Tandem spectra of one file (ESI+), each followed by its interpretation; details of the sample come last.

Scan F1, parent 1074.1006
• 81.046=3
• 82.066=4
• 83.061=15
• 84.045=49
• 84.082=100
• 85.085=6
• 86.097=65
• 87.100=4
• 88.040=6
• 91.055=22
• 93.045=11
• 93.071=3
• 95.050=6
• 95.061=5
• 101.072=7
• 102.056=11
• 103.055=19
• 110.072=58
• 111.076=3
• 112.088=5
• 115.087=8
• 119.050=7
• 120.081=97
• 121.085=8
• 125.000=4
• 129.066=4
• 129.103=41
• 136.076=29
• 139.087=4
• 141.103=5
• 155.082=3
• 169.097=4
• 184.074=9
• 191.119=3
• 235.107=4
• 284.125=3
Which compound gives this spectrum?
By mass alone: 120.081 C8H10N+, 115.087 C5H11N2O+, 112.088 C5H10N3+, 110.072 C5H8N3+, 103.055 C8H7+, 102.056 C4H8NO2+, 101.072 C4H9N2O+, 95.050 C6H7O+, 93.045 C5H5N2+, 91.055 C7H7+, 88.040 C3H6NO2+, 86.097 C5H12N+, 84.082 C5H10N+, 84.045 C4H6NO+, 83.061 C4H7N2+. Possible markers: 120.081 (phenylalanine immonium), 110.072 (histidine immonium), 91.055 (benzyl or tropylium). Observed at 2.5 min.

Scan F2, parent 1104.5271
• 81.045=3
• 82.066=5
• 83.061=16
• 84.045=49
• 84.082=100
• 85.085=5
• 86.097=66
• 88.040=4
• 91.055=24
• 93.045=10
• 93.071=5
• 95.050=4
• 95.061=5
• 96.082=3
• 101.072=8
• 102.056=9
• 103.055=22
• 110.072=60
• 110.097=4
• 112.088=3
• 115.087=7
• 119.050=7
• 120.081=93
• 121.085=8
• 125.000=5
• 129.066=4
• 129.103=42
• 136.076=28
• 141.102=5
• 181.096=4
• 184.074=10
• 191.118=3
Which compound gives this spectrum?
By mass alone: 120.081 C8H10N+, 115.087 C5H11N2O+, 110.072 C5H8N3+, 103.055 C8H7+, 102.056 C4H8NO2+, 101.072 C4H9N2O+, 93.045 C5H5N2+, 91.055 C7H7+, 86.097 C5H12N+, 84.082 C5H10N+, 84.045 C4H6NO+, 83.061 C4H7N2+. Possible markers: 120.081 (phenylalanine immonium), 110.072 (histidine immonium), 91.055 (benzyl or tropylium). Observed at 2.5 min.

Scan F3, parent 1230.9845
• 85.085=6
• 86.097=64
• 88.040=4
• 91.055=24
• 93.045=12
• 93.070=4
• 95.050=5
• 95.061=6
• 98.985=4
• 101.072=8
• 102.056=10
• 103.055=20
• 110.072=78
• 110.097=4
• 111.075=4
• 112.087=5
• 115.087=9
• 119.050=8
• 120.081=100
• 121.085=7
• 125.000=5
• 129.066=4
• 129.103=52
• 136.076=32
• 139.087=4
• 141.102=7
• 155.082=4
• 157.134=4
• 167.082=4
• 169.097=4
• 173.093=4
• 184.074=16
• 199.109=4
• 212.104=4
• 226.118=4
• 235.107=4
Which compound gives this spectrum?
By mass alone: 120.081 C8H10N+, 115.087 C5H11N2O+, 112.087 C5H10N3+, 110.072 C5H8N3+, 103.055 C8H7+, 102.056 C4H8NO2+, 101.072 C4H9N2O+, 95.061 C5H7N2+, 95.050 C6H7O+, 93.045 C5H5N2+, 91.055 C7H7+, 86.097 C5H12N+. Possible markers: 120.081 (phenylalanine immonium), 110.072 (histidine immonium), 91.055 (benzyl or tropylium). Observed at 2.5 min.

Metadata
Organism: Mus musculus
Acquired on: Q Exactive Plus
Run details: health: healthy; treatment: uninfected control; method: C8 reverse phase, positive polarity, ddMS2, Q Exactive Plus; latitude and longitude as deposited: 35.19 N, 97.44 W; extract: methanol-water then dichloromethane-methanol; material: plasma
Data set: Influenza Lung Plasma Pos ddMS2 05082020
